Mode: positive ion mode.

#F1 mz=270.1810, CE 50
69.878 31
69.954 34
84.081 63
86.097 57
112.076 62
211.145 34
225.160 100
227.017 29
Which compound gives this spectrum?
Main product ions: 225.160 C12H21N2O2+, 112.076 C6H10NO+, 86.097 C5H12N+, 84.081 C5H10N+. Ion formula probably C13H24N3O3+. Eluted at 12.9 min.

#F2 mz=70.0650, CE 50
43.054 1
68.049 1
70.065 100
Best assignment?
Composition C4H8N+; not identified further. May be an in-source fragment. Eluted at 12.9 min.

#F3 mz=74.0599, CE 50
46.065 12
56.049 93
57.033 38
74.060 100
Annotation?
Fragment formulas: 57.033 C3H5O+, 56.049 C3H6N+, 46.065 C2H8N+. Likely formula C3H7NO ([M+H]+, ion C3H8NO+). Eluted at 12.9 min.
Chance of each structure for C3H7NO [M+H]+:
  Aminoacetone, CC(=O)CN: 39%
  Propanamide, CCC(N)=O: 9%
  2-aminoprop-2-en-1-ol, C=C(N)CO: 3%
  other: 49%

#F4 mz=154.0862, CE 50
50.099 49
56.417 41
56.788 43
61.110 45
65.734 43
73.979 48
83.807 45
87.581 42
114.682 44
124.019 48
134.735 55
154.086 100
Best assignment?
Composition C8H12NO2+; not identified further. A better scan would help confirm this. Much of the strong signal is not assigned to this ion. Eluted at 12.9 min.

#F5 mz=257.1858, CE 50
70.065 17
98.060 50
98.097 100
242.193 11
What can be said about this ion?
Ion formula probably C13H25N2O3+. The spectrum may be mixed. Eluted at 12.9 min.

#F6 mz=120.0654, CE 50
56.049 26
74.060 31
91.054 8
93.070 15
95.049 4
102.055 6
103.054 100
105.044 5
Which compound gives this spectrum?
Fragment formulas: 102.055 C4H8NO2+, 74.060 C3H8NO+, 56.049 C3H6N+. Composition C4H10NO3+; not identified further. Eluted at 12.9 min.

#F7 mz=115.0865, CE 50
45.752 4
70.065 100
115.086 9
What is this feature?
Likely formula C5H10N2O ([M+H]+, ion C5H11N2O+). A better scan would help confirm this. Eluted at 12.9 min.
Chance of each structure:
  3-aminopiperidin-2-one, NC1CCCNC1=O as [M+H]+: 33%
  Ornithine, NCCCC(N)C(=O)O as [M+H-H2O]+: 15%
  other: 52%

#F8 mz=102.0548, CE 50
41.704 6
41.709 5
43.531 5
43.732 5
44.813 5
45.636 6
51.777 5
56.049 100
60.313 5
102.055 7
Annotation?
Likely formula C4H7NO2 ([M+H]+, ion C4H8NO2+). A better scan would help confirm this. Eluted at 12.9 min.

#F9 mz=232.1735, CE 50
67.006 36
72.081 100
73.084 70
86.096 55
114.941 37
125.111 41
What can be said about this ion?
Tentatively ValylIsoleucine, CCC(C)C(NC(=O)C(N)C(C)C)C(=O)O or a related isomer (C11H22N2O3, [M+H]+). The selected precursor is its M+1 isotope peak. Eluted at 12.9 min.

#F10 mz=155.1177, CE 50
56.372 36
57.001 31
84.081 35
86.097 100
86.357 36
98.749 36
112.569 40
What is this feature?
Likely formula C8H14N2O ([M+H]+, ion C8H15N2O+). Much of the strong signal is not assigned to this ion. Eluted at 12.9 min.

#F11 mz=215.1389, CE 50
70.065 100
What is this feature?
[M+H]+ of C10H18N2O3; probably H-Pro-Val-OH, CC(C)C(NC(=O)C1CCCN1)C(=O)O or a near isomer. Eluted at 12.9 min.
Chance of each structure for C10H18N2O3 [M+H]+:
  H-Pro-Val-OH, CC(C)C(NC(=O)C1CCCN1)C(=O)O: 77%
  other: 23%

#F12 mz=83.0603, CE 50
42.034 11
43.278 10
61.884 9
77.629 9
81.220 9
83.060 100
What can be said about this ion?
Composition C4H7N2+; not identified further. A better scan would help confirm this. Eluted at 12.9 min.

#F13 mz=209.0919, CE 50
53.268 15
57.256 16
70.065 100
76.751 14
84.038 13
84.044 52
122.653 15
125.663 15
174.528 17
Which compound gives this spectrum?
Composition C10H13N2O3+; not identified further. Class: Carboxylic acids and derivatives. Eluted at 12.9 min.

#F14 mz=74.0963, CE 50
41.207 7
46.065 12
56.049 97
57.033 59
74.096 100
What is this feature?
Ion formula probably C4H12N+. The spectrum may be mixed. Eluted at 12.9 min.

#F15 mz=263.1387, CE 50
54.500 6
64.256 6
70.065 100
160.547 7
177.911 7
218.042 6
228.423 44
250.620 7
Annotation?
Likely formula C14H18N2O3 ([M+H]+, ion C14H19N2O3+). A better scan would help confirm this. Eluted at 12.9 min.
Chance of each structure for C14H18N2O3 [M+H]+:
  Prolylyphenylalanine, O=C(O)C(Cc1ccccc1)NC(=O)C1CCCN1: 35%
  other: 65%

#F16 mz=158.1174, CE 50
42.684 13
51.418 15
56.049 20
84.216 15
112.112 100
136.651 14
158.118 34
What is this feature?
Likely formula C8H15NO2 ([M+H]+, ion C8H16NO2+). A better scan would help confirm this. Eluted at 12.9 min.

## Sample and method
Organism: Escherichia coli
Instrument: Thermo Orbitrap Exploris 240
Time: 4 h
Material: culture supernatant
Strain: clinical isolate
Dose: 4x MIC
Study: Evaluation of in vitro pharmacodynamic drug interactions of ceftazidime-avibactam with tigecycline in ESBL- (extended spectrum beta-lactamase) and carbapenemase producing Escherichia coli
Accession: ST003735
